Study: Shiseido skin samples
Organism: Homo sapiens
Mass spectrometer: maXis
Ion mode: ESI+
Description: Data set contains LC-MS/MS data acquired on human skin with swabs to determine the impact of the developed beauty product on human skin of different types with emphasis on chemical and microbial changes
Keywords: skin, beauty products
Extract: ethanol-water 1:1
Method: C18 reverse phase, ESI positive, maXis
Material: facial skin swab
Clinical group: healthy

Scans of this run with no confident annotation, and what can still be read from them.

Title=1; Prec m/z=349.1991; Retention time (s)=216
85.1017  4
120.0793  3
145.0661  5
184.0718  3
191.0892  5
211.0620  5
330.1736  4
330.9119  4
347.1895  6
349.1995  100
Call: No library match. Formula: undetermined. Fragments with one fitting formula: 85.1017 C6H13+.

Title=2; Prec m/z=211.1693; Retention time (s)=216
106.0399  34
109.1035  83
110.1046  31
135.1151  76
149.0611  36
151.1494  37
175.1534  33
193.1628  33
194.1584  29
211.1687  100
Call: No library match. Formula: undetermined. Neutral losses: C2H4O2 to 151.1494. Fragments with one fitting formula: 151.1494 C11H19+.

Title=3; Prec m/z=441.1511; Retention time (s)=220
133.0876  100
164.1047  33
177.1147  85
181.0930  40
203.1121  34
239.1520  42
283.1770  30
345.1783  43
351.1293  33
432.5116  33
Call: Ion formula probably C22H26NaO8+. Another ion of the same compound would help confirm this. Much of the strong signal is not assigned to this ion.

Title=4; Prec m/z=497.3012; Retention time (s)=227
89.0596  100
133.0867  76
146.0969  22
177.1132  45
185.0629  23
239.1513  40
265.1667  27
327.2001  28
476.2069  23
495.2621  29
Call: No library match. Formula: undetermined. Fragments with one fitting formula: 89.0596 C4H9O2+.

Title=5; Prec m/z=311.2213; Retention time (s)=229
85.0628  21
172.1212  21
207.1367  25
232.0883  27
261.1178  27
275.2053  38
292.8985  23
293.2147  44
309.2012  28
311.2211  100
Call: Ion formula probably C18H31O4+. A better scan would help confirm this. Much of the strong signal is not assigned to this ion.

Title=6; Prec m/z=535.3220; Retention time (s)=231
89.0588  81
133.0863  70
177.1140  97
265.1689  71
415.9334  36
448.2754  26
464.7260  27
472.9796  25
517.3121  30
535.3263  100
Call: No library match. Formula: undetermined. Neutral losses: H2O to 517.3121. Fragments with one fitting formula: 89.0588 C4H9O2+.

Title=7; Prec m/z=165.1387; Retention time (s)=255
91.0537  15 (C7H7+ loss of C3H10N2)
93.0680  18
96.1110  18
97.0996  27 (C7H13+ loss of C3H4N2)
111.1180  100 (C8H15+ loss of C2H2N2)
112.1229  23
138.1268  76 (C9H16N+ loss of HCN)
139.1314  20
143.9926  10
Call: C10H17N2+; most likely C10H16N2 as [M+H]+. No structure assigned. A better scan would help confirm this.
Chance of each structure for C10H16N2 [M+H]+: 0.28 2,5-diisocyano-2,5-dimethylhexane, [C-]#[N+]C(C)(C)CCC(C)(C)[N+]#[C-]; 0.12 1,8-diisocyanooctane, [C-]#[N+]CCCCCCCC[N+]#[C-]; 0.09 2,2,5,5-tetramethylhexanedinitrile, CC(C)(C#N)CCC(C)(C)C#N; 0.04 2,5-diisocyano-2,4-dimethylhexane, [C-]#[N+]C(C)C(C)CC(C)(C)[N+]#[C-]; 0.47 not listed

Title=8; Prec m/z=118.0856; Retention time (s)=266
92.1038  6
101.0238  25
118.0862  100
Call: Ion formula probably C5H12NO2+. A better scan would help confirm this.

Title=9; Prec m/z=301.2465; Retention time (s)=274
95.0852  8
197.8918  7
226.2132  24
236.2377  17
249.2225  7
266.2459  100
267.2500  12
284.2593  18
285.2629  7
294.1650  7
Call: Ion formula probably C16H33N2O3+. A better scan would help confirm this. Much of the strong signal is not assigned to this ion.

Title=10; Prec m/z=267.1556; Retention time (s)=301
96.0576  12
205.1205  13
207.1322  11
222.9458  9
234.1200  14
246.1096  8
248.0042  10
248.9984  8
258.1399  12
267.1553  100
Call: The ion is C13H24NaO4+. Another ion of the same compound would help confirm this.

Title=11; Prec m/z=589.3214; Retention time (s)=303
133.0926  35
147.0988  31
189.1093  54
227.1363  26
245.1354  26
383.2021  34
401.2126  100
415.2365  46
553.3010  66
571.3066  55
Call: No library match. Formula: undetermined. Neutral losses: H2O to 571.3066, 2 H2O to 553.3010.

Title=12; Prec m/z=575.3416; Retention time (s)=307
189.1125  23 (C9H17O4+)
227.1292  76 (C12H19O4+)
245.1389  26 (C12H21O5+)
369.2286  36 (C20H33O6+)
370.2368  27
387.2402  100 (C20H35O7+ loss of C9H16O4)
397.2261  29 (C21H33O7+ loss of C8H18O4)
415.2292  48 (C21H35O8+ loss of C8H16O3)
539.3239  57 (C29H47O9+ loss of 2 H2O)
557.3276  80 (C29H49O10+ loss of H2O)
Call: C29H51O11+; most likely C29H50O11 as [M+H]+. No structure assigned. Class: Glycerolipids.

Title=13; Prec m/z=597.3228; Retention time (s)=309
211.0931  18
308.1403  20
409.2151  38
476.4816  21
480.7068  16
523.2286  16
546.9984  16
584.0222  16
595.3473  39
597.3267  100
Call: The ion is C29H50NaO11+. Another ion of the same compound would help confirm this. Much of the strong signal is not assigned to this ion.

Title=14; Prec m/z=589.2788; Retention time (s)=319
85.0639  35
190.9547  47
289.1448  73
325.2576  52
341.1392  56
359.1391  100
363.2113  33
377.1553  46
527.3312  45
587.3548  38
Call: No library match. Formula: undetermined.

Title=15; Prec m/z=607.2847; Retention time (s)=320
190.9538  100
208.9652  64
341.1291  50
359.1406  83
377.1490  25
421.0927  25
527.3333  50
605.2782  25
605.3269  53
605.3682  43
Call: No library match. Formula: undetermined.
